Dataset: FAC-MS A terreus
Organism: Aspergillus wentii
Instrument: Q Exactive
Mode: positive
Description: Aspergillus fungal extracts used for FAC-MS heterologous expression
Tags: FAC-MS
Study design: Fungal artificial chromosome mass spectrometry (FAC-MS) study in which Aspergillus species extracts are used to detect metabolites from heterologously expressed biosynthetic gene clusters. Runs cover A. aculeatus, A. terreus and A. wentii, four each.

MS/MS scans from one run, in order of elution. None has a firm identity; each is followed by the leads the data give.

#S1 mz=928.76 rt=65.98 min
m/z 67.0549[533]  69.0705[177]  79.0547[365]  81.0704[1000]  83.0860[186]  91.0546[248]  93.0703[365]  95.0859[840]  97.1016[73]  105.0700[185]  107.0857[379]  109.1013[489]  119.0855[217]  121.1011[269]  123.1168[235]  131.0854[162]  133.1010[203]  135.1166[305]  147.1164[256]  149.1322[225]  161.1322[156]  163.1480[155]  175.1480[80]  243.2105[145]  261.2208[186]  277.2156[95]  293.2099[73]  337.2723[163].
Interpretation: Small ions: 163.1480 C12H19+, 161.1322 C12H17+, 149.1322 C11H17+, 147.1164 C11H15+, 135.1166 C10H15+, 133.1010 C10H13+, 131.0854 C10H11+, 123.1168 C9H15+, 119.0855 C9H11+, 109.1013 C8H13+, 107.0857 C8H11+, 105.0700 C8H9+, 97.1016 C7H13+, 95.0859 C7H11+, 93.0703 C7H9+, 91.0546 C7H7+. Possible markers: 91.0546 (benzyl or tropylium). No confident formula. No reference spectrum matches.

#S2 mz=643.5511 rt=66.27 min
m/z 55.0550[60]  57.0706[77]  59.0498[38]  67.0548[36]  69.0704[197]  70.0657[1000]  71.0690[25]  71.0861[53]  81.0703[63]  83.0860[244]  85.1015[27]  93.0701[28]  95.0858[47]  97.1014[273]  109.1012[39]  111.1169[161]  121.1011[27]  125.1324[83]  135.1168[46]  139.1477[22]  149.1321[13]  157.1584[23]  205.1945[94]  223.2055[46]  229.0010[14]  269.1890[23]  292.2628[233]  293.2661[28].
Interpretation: Small ions: 125.1324 C9H17+, 111.1169 C8H15+, 97.1014 C7H13+. No confident formula. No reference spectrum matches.

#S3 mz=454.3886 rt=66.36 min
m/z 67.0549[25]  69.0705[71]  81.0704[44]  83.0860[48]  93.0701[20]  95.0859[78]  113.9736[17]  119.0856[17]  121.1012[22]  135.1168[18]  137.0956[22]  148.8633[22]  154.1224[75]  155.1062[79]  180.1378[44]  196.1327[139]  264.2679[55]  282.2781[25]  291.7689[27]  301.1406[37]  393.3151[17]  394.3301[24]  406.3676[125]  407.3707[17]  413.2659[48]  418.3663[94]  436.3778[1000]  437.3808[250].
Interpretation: Small ions: 155.1062 C9H15O2+, 154.1224 C9H16NO+. No confident formula. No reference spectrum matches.

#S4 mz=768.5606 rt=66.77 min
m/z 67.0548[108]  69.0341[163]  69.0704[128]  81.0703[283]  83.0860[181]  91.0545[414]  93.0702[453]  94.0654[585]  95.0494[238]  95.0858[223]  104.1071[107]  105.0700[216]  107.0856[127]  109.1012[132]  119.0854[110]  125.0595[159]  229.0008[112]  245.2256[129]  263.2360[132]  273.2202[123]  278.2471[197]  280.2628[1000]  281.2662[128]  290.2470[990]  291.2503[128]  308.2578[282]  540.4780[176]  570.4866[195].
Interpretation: Small ions: 125.0595 C7H9O2+, 119.0854 C9H11+, 109.1012 C8H13+, 107.0856 C8H11+, 105.0700 C8H9+, 104.1071 C5H14NO+, 95.0858 C7H11+, 95.0494 C6H7O+, 94.0654 C6H8N+, 93.0702 C7H9+, 91.0545 C7H7+. Possible markers: 91.0545 (benzyl or tropylium). No confident formula. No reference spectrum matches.

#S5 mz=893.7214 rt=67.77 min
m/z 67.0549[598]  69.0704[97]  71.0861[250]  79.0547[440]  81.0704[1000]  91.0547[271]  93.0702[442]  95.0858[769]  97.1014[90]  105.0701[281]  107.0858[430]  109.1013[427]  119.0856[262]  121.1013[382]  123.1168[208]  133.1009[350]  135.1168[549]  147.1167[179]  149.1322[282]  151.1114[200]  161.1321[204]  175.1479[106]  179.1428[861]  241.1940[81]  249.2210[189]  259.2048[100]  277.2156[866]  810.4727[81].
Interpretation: Small ions: 161.1321 C12H17+, 151.1114 C10H15O+, 149.1322 C11H17+, 147.1167 C11H15+, 135.1168 C10H15+, 133.1009 C10H13+, 123.1168 C9H15+, 119.0856 C9H11+, 109.1013 C8H13+, 107.0858 C8H11+, 105.0701 C8H9+, 97.1014 C7H13+, 95.0858 C7H11+, 93.0702 C7H9+. No confident formula. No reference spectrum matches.

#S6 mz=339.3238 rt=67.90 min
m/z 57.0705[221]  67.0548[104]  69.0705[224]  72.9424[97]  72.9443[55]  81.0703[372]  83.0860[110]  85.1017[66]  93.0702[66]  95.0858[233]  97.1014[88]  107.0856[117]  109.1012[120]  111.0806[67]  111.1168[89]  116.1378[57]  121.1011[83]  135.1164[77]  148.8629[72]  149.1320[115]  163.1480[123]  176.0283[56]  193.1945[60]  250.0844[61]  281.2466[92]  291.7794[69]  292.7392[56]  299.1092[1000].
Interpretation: Small ions: 135.1164 C10H15+, 111.1168 C8H15+, 111.0806 C7H11O+, 109.1012 C8H13+, 107.0856 C8H11+, 97.1014 C7H13+, 95.0858 C7H11+, 93.0702 C7H9+. No confident formula. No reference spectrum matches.

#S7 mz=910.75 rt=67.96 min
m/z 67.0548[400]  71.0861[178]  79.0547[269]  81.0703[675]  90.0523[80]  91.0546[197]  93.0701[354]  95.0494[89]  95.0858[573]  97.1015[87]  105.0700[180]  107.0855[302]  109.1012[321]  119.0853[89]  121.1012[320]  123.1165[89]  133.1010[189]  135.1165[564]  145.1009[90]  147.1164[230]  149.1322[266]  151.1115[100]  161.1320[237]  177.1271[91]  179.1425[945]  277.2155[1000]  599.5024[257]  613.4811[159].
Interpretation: Small ions: 161.1320 C12H17+, 151.1115 C10H15O+, 149.1322 C11H17+, 147.1164 C11H15+, 145.1009 C11H13+, 135.1165 C10H15+, 133.1010 C10H13+, 123.1165 C9H15+, 119.0853 C9H11+, 109.1012 C8H13+, 107.0855 C8H11+, 105.0700 C8H9+, 97.1015 C7H13+, 95.0858 C7H11+, 95.0494 C6H7O+, 93.0701 C7H9+, 91.0546 C7H7+. Possible markers: 91.0546 (benzyl or tropylium). No confident formula. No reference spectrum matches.

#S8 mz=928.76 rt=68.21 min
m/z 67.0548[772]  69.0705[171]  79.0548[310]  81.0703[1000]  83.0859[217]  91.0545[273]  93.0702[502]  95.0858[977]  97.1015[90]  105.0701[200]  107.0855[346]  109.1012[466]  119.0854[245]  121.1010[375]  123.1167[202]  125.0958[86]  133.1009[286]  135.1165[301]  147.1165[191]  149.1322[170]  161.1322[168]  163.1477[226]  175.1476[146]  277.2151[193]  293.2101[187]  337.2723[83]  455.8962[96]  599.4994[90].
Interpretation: Small ions: 163.1477 C12H19+, 161.1322 C12H17+, 149.1322 C11H17+, 147.1165 C11H15+, 135.1165 C10H15+, 133.1009 C10H13+, 125.0958 C8H13O+, 123.1167 C9H15+, 119.0854 C9H11+, 109.1012 C8H13+, 107.0855 C8H11+, 105.0701 C8H9+, 97.1015 C7H13+, 95.0858 C7H11+, 93.0702 C7H9+, 91.0545 C7H7+, 83.0859 C6H11+. Possible markers: 91.0545 (benzyl or tropylium). No confident formula. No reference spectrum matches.

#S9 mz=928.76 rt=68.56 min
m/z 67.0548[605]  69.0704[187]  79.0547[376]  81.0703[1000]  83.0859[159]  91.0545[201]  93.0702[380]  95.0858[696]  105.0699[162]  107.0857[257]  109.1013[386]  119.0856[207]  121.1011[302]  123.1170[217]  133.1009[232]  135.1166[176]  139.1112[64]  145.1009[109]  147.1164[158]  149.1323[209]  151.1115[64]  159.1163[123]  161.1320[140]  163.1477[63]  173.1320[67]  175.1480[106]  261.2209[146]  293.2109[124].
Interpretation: Small ions: 173.1320 C13H17+, 163.1477 C12H19+, 161.1320 C12H17+, 159.1163 C12H15+, 151.1115 C10H15O+, 149.1323 C11H17+, 147.1164 C11H15+, 145.1009 C11H13+, 139.1112 C9H15O+, 135.1166 C10H15+, 133.1009 C10H13+, 123.1170 C9H15+, 119.0856 C9H11+, 109.1013 C8H13+, 107.0857 C8H11+, 105.0699 C8H9+, 95.0858 C7H11+, 93.0702 C7H9+, 91.0545 C7H7+, 83.0859 C6H11+. Possible markers: 91.0545 (benzyl or tropylium). No confident formula. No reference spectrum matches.

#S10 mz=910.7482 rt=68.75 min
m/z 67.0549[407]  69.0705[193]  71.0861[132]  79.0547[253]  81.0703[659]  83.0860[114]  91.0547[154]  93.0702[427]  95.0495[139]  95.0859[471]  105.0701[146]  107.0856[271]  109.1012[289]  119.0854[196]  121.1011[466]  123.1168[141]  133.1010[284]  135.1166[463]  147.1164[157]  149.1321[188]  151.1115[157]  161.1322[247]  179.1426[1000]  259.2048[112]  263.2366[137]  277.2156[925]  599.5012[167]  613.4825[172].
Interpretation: Small ions: 161.1322 C12H17+, 151.1115 C10H15O+, 149.1321 C11H17+, 147.1164 C11H15+, 135.1166 C10H15+, 133.1010 C10H13+, 123.1168 C9H15+, 119.0854 C9H11+, 109.1012 C8H13+, 107.0856 C8H11+, 105.0701 C8H9+, 95.0859 C7H11+, 95.0495 C6H7O+, 93.0702 C7H9+. No confident formula. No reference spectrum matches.

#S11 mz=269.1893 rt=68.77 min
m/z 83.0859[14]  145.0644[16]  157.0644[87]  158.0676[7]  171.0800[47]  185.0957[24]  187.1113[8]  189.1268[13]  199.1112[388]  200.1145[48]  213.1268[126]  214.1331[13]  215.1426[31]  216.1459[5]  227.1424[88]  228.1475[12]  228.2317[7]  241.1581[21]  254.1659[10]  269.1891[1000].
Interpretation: Small ions: 171.0800 C12H11O+, 157.0644 C11H9O+. No confident formula. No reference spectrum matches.

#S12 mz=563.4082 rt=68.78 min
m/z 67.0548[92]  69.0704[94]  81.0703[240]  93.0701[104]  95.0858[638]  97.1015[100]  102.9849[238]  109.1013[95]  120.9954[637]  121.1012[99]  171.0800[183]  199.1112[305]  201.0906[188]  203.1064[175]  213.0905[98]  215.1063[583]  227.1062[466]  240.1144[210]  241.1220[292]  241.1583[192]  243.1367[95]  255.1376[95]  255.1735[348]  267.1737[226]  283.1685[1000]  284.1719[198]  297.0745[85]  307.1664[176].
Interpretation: Small ions: 109.1013 C8H13+, 97.1015 C7H13+, 95.0858 C7H11+, 93.0701 C7H9+, 81.0703 C6H9+. No confident formula. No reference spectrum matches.

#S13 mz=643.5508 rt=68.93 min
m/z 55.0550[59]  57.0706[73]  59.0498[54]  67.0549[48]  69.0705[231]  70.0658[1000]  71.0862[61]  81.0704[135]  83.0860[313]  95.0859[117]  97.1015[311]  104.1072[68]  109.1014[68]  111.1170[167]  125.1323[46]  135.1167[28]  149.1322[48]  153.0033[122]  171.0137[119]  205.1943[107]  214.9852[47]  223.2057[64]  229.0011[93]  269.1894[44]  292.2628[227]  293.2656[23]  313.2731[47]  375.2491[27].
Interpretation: Small ions: 111.1170 C8H15+, 109.1014 C8H13+, 104.1072 C5H14NO+, 97.1015 C7H13+. No confident formula. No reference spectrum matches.

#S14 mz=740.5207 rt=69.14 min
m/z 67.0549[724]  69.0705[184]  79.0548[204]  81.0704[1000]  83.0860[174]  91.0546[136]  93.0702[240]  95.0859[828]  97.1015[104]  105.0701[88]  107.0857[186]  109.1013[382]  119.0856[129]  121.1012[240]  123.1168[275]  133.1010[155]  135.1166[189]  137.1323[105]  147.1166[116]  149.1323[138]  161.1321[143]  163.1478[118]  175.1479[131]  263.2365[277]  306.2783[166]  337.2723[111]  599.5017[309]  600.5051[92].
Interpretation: Small ions: 163.1478 C12H19+, 161.1321 C12H17+, 149.1323 C11H17+, 147.1166 C11H15+, 137.1323 C10H17+, 135.1166 C10H15+, 133.1010 C10H13+, 123.1168 C9H15+, 119.0856 C9H11+, 109.1013 C8H13+, 107.0857 C8H11+, 105.0701 C8H9+, 97.1015 C7H13+, 95.0859 C7H11+, 93.0702 C7H9+, 91.0546 C7H7+. No confident formula. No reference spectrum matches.

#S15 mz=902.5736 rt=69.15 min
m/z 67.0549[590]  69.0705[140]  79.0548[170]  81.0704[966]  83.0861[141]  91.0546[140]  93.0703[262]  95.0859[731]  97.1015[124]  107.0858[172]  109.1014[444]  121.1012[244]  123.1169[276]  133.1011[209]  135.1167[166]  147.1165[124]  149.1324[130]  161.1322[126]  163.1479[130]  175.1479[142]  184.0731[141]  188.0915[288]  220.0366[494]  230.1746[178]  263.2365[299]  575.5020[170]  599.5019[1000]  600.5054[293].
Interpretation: Small ions: 163.1479 C12H19+, 161.1322 C12H17+, 149.1324 C11H17+, 147.1165 C11H15+, 135.1167 C10H15+, 133.1011 C10H13+, 123.1169 C9H15+, 109.1014 C8H13+, 107.0858 C8H11+, 97.1015 C7H13+, 95.0859 C7H11+. No confident formula. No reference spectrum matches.

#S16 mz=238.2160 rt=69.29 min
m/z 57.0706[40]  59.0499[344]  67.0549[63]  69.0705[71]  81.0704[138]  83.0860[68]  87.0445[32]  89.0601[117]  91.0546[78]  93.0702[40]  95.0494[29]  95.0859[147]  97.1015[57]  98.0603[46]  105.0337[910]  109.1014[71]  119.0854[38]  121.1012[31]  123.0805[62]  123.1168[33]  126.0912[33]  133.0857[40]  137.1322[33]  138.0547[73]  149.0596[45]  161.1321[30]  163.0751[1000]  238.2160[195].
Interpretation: Small ions: 123.0805 C8H11O+, 109.1014 C8H13+, 97.1015 C7H13+, 95.0859 C7H11+. No confident formula. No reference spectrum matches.

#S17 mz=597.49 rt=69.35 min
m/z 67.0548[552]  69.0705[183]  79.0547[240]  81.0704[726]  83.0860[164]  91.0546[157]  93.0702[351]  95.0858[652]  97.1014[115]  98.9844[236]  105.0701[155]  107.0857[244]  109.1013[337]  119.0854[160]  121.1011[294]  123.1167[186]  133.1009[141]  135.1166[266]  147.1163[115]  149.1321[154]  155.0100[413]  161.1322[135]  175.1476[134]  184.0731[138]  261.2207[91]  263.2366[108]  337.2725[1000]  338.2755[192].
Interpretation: Small ions: 161.1322 C12H17+, 149.1321 C11H17+, 147.1163 C11H15+, 135.1166 C10H15+, 133.1009 C10H13+, 123.1167 C9H15+, 119.0854 C9H11+, 109.1013 C8H13+, 107.0857 C8H11+, 105.0701 C8H9+, 97.1014 C7H13+, 95.0858 C7H11+, 93.0702 C7H9+, 91.0546 C7H7+. Possible markers: 91.0546 (benzyl or tropylium). No confident formula. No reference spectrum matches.

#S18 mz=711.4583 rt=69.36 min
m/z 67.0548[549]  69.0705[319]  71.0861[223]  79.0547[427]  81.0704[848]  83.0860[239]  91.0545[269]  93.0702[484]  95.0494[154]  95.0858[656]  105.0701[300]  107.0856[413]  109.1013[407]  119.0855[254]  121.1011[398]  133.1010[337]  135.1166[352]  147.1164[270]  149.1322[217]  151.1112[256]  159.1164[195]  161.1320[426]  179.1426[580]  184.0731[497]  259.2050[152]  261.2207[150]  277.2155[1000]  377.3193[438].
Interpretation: Small ions: 161.1320 C12H17+, 159.1164 C12H15+, 151.1112 C10H15O+, 149.1322 C11H17+, 147.1164 C11H15+, 135.1166 C10H15+, 133.1010 C10H13+, 119.0855 C9H11+, 109.1013 C8H13+, 107.0856 C8H11+, 105.0701 C8H9+, 95.0858 C7H11+, 95.0494 C6H7O+, 93.0702 C7H9+, 91.0545 C7H7+. Possible markers: 91.0545 (benzyl or tropylium). No confident formula. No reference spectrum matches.

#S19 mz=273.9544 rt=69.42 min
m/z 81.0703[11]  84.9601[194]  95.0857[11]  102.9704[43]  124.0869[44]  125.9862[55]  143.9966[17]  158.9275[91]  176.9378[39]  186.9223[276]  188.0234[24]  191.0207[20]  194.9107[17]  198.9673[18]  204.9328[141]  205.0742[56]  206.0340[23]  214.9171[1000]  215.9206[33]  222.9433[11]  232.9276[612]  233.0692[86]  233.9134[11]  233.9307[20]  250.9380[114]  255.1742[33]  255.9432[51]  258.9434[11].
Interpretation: Likely inorganic or metal-containing ion.
